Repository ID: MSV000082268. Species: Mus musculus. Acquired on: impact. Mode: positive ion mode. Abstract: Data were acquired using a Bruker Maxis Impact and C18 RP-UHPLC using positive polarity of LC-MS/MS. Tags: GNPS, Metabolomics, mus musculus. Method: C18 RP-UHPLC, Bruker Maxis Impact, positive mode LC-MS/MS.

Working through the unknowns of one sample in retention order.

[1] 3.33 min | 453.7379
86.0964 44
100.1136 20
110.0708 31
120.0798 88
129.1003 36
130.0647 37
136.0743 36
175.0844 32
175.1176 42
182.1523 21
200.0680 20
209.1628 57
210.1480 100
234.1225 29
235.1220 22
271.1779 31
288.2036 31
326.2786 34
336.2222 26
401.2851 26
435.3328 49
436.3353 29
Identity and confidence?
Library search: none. No confident formula. Small ions: 130.0647 C9H8N+, 86.0964 C5H12N+.

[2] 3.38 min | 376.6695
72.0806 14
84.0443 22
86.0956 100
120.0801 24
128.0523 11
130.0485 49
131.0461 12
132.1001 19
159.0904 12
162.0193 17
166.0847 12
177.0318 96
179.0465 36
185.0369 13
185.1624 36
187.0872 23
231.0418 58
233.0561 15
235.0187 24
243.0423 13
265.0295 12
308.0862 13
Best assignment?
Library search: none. No confident formula. Small ions: 130.0485 C5H8NO3+, 86.0956 C5H12N+, 84.0443 C4H6NO+, 72.0806 C4H10N+.

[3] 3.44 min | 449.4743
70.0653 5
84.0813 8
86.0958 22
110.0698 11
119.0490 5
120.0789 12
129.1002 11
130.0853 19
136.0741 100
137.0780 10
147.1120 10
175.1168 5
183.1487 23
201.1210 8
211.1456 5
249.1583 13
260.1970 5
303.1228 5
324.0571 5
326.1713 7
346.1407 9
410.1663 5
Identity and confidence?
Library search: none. No confident formula. Small ions: 110.0698 C5H8N3+, 86.0958 C5H12N+.

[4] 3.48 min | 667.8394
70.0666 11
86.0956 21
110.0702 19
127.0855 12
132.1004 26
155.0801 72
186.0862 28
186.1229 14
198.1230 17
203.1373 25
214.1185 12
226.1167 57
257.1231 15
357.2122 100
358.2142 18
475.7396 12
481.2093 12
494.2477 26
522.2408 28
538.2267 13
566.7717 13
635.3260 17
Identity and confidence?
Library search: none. No confident formula. Small ions: 86.0956 C5H12N+.

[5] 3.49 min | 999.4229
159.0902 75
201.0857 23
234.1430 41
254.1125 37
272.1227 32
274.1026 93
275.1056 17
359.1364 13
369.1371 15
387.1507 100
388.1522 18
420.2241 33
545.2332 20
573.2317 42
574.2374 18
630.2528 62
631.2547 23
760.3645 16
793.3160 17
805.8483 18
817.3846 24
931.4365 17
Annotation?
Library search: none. No confident formula. Small ions: 159.0902 C10H11N2+.

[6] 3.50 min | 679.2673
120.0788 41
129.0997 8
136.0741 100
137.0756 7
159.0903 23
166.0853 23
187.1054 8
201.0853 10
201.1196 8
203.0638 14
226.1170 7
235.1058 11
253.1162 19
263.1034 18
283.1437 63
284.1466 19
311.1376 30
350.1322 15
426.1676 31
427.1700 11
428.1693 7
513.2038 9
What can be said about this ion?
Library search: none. No confident formula. Small ions: 159.0903 C10H11N2+.

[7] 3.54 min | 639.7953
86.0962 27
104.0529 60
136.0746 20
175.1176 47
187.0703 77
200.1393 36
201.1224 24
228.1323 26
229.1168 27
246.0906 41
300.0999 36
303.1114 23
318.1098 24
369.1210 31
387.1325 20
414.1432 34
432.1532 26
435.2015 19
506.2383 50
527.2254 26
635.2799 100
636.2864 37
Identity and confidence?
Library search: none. No confident formula. Small ions: 86.0962 C5H12N+.

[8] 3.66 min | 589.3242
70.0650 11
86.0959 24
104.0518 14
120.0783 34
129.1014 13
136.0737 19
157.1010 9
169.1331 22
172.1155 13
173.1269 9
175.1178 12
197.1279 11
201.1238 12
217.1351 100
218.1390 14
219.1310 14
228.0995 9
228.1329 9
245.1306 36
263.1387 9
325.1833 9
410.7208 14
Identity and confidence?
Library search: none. No confident formula. Small ions: 169.1331 C9H17N2O+, 157.1010 C12H13+, 86.0959 C5H12N+, 70.0650 C4H8N+.

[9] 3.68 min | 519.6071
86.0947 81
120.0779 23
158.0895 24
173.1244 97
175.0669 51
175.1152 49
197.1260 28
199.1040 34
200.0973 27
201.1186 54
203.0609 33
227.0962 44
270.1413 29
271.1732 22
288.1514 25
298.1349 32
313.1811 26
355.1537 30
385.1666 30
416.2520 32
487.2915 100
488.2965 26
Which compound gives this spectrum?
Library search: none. No confident formula. Small ions: 86.0947 C5H12N+.

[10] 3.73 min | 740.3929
86.0953 27 C5H12N+
102.0528 32
120.0782 31
136.0724 69 C6H11NNaO+
171.1092 76 C6H16N2NaO2+
175.1153 50
187.0675 29
265.1136 20
272.1552 17
274.1835 25
300.1502 100
301.1538 16
350.1303 21
387.2665 61
407.1516 14
435.2167 20
500.3494 33
571.3837 30 C32H51N4O5+ (C3H4N3NaO4 lost)
590.8212 20
685.4277 59
686.4276 22
740.3900 77 precursor
Best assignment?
Ion C35H55N7NaO9+, likely [M+Na]+ of C35H55N7O9; structure open. Another ion of the same compound would help confirm this. Confidence 0.70.

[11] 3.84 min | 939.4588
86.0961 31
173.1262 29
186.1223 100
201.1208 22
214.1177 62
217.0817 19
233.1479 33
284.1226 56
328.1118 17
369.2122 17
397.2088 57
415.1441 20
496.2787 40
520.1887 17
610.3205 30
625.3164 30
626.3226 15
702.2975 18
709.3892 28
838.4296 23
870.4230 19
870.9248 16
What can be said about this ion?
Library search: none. No confident formula. Small ions: 86.0961 C5H12N+.

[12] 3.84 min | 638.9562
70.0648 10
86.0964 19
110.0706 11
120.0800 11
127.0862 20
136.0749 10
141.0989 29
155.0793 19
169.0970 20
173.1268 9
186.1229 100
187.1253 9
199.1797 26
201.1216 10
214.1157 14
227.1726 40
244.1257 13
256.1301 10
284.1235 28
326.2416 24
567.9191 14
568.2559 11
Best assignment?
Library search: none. No confident formula. Small ions: 127.0862 C6H11N2O+, 86.0964 C5H12N+, 70.0648 C4H8N+.

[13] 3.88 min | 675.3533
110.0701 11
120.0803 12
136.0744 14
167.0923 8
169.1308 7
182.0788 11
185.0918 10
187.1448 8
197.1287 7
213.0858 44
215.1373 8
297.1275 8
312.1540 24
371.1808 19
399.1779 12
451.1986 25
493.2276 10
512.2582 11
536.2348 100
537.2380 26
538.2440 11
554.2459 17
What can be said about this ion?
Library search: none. No confident formula.

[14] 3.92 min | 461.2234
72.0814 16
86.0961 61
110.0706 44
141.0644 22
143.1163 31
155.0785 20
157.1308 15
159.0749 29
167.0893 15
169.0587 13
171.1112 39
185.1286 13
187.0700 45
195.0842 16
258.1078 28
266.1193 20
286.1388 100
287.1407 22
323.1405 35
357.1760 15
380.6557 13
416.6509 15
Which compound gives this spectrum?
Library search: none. No confident formula. Small ions: 159.0749 C6H11N2O3+, 141.0644 C6H9N2O2+, 86.0961 C5H12N+, 72.0814 C4H10N+.

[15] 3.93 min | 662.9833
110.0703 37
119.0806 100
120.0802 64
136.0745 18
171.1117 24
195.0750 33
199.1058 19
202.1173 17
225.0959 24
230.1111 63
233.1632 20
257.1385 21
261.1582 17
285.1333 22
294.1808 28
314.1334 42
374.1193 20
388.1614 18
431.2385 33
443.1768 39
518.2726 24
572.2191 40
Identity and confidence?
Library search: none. No confident formula.

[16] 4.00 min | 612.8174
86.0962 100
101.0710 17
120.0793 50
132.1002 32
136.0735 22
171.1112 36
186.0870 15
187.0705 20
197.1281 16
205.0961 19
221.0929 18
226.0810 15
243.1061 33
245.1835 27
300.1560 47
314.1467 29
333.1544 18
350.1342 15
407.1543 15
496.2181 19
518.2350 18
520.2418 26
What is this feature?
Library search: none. No confident formula. Small ions: 101.0710 C4H9N2O+, 86.0962 C5H12N+.

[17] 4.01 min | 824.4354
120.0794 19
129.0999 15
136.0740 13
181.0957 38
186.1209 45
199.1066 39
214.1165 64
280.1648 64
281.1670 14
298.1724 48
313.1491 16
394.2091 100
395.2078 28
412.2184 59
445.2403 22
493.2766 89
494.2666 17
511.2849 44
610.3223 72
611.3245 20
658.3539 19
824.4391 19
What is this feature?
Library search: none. No confident formula.

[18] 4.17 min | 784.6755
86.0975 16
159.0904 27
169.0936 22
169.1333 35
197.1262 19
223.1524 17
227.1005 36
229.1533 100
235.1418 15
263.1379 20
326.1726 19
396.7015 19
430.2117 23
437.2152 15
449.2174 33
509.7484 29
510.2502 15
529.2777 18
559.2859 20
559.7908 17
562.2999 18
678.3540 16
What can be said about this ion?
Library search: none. No confident formula. Small ions: 169.1333 C9H17N2O+.

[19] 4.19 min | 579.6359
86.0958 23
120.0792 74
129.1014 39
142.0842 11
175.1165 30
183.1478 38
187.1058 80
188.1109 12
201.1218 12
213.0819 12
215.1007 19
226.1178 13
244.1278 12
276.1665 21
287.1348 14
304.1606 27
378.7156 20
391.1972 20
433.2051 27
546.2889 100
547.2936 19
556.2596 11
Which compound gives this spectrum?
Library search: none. No confident formula. Small ions: 86.0958 C5H12N+.

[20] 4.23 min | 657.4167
86.0970 9
129.1010 5 C6H13N2O+
157.1326 5 C8H17N2O+
185.1284 7
186.1214 4
199.1816 8
201.1223 32 C9H17N2O3+
213.1569 4
227.1749 8 C12H23N2O2+
229.1166 68
229.1525 4
230.1254 10
244.1655 5
245.1788 10
300.1539 100 C13H22N3O5+
301.1559 15
342.2017 7
385.2366 4 C13H33N6O7+
386.2473 4
413.2393 19 C21H35NO7+•
414.2409 5
526.3260 9 C30H44N3O5+ (CH13N3O4 lost)
Which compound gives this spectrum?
[M+H]+ of C31H56N6O9; a weak lead is CCC(C)C(NC(=O)C(C)NC(=O)C(CC(C)C)NC(=O)C(CC(C)C)NC(=O)C(CC(=O)O)NC(=O)C(N)CC(C)C)C(=O)O or something close to it. Confidence 0.52.

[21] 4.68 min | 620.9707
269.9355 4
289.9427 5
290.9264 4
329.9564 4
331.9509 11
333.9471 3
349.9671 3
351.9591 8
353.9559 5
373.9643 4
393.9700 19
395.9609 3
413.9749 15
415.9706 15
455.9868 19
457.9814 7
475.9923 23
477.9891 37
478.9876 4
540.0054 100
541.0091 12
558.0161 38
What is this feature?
Reads as inorganic or metal-containing ion. Confidence 0.80.

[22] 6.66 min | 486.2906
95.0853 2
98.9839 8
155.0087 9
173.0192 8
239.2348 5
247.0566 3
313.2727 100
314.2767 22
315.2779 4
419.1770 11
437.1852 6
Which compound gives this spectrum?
A weak lead: LPG 16:0, C22H45O9P, [M+H]+. What was isolated is the M+1 isotope of that ion. Confidence 0.53.

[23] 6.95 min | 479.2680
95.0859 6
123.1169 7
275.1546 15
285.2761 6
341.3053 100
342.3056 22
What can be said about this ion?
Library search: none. No confident formula. Small ions: 123.1169 C9H15+, 95.0859 C7H11+.

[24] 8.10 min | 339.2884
67.0557 12
79.0562 9
81.0694 22 C6H9+
83.0845 35 C6H11+
93.0693 15 C7H9+
95.0848 28 C7H11+
97.1007 14 C7H13+
107.0843 34 C8H11+
109.1012 11 C8H13+
121.1007 29 C9H13+
123.1166 10 C9H15+
130.9986 6
135.1142 37
142.9984 9
149.0103 9
149.1292 18
167.0210 7
189.0045 15
247.2429 8
265.2534 12
337.2033 17
339.2882 100 precursor
What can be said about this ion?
Composition C21H39O3+; not identified further. Likely class: Glycerolipids. Confidence 1.00.
